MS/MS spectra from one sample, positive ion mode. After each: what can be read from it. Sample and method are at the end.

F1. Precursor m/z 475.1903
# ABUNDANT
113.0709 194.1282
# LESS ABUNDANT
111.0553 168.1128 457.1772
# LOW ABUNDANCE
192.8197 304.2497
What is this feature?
Low-mass fragments fit 168.1128 C8H14N3O+, 113.0709 C5H9N2O+, 111.0553 C5H7N2O+. Candidate ion formulas, none certain: C25H27N6O2S+ 0.23; C19H28N6NaO7+ 0.20. Eluted at 342 s.

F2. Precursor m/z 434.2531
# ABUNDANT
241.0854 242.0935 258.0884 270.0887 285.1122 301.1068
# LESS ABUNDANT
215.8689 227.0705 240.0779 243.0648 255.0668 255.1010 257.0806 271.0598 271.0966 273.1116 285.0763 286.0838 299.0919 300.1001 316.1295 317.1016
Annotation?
Fragment formulas: 273.1116 C16H17O4+, 227.0705 C14H11O3+. C24H32O6, seen as [M+NH4]+; assigned to schisandrin A, COc1cc2c(c(OC)c1OC)-c1c(cc(OC)c(OC)c1OC)CC(C)C(C)C2. Much of the strong signal is not assigned to this ion. Eluted at 366 s.

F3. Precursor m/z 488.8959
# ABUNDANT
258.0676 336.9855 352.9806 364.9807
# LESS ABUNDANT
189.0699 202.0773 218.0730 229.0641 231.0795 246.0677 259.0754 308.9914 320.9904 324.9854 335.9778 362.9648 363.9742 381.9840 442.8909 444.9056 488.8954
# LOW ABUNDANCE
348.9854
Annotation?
Main product ions: 364.9807 C19H10BrO3+, 352.9806 C18H10BrO3+, 336.9855 C18H10BrO2+. Tentatively 4',5'-Dibromofluorescein, O=C1OC2(c3ccccc31)c1ccc(O)c(Br)c1Oc1c2ccc(O)c1Br or a related isomer (C20H10Br2O5, [M+H]+). Class: Benzopyrans. Eluted at 337 s.
Chance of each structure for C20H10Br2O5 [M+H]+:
26% 4',5'-Dibromofluorescein, O=C1OC2(c3ccccc31)c1ccc(O)c(Br)c1Oc1c2ccc(O)c1Br
12% O=C(O)c1ccccc1-c1c2ccc(=O)c(Br)c-2oc2c(Br)c(O)ccc12
12% O=C1OC2(c3ccc(O)cc3Oc3c2cc(Br)c(O)c3Br)c2ccccc21
6% O=C1OC2(c3cc(Br)c(O)cc3Oc3c2ccc(O)c3Br)c2ccccc21
6% O=C1OC2(c3ccc(O)cc3Oc3cc(O)c(Br)c(Br)c32)c2ccccc21
38% none of these

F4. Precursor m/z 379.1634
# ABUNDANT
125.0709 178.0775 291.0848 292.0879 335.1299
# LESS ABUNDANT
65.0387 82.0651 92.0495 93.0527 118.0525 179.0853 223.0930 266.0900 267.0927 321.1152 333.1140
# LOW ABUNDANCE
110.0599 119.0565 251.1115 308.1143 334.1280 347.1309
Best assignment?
Peaks explained: 179.0853 C14H11+, 125.0709 C6H9N2O+, 110.0599 C6H8NO+, 92.0495 C6H6N+, 82.0651 C5H8N+, 65.0387 C5H5+. Likely Ambrisentan, COC(c1ccccc1)(c1ccccc1)C(Oc1nc(C)cc(C)n1)C(=O)O (C22H22N2O4, [M+H]+). Eluted at 341 s.
Chance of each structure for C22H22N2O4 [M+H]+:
77% Ambrisentan, COC(c1ccccc1)(c1ccccc1)C(Oc1nc(C)cc(C)n1)C(=O)O
23% none of these

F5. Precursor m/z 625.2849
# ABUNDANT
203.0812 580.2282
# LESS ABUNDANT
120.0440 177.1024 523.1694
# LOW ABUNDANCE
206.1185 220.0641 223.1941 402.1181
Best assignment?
Neutral losses: C2H7N to 580.2282. Fragments: 580.2282 C29H29F3N7O3+, 523.1694 C26H22F3N6O3+, 120.0440 C7H6NO+. Likely CN(C)CCN(C)C(=O)c1ccc(NC(=O)Nc2ccc(-c3nc(N4CCOCC4)c4ccn(CC(F)(F)F)c4n3)cc2)cc1 (C31H35F3N8O3, [M+H]+). Eluted at 493 s.
Chance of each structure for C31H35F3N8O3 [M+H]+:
79% CN(C)CCN(C)C(=O)c1ccc(NC(=O)Nc2ccc(-c3nc(N4CCOCC4)c4ccn(CC(F)(F)F)c4n3)cc2)cc1
21% none of these

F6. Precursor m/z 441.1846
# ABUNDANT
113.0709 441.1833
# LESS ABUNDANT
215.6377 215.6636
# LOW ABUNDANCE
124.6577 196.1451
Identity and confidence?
Fragment formulas: 196.1451 C10H18N3O+, 113.0709 C5H9N2O+. Tentatively Sertindole, O=C1NCCN1CCN1CCC(c2cn(-c3ccc(F)cc3)c3ccc(Cl)cc23)CC1 (C24H26ClFN4O, [M+H]+). Class: Pyrroles. Eluted at 458 s.
Chance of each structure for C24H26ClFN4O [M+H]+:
64% Sertindole, O=C1NCCN1CCN1CCC(c2cn(-c3ccc(F)cc3)c3ccc(Cl)cc23)CC1
36% none of these

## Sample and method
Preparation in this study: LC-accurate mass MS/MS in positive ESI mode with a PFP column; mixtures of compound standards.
Run type: standard
Material: mixture of reference compounds (metabolites and exposome chemicals)
Method: positive ESI, PFP column
Data set: 2022 CASMI Contest - Raw Data
Keywords: CASMI Metabolomics
Repository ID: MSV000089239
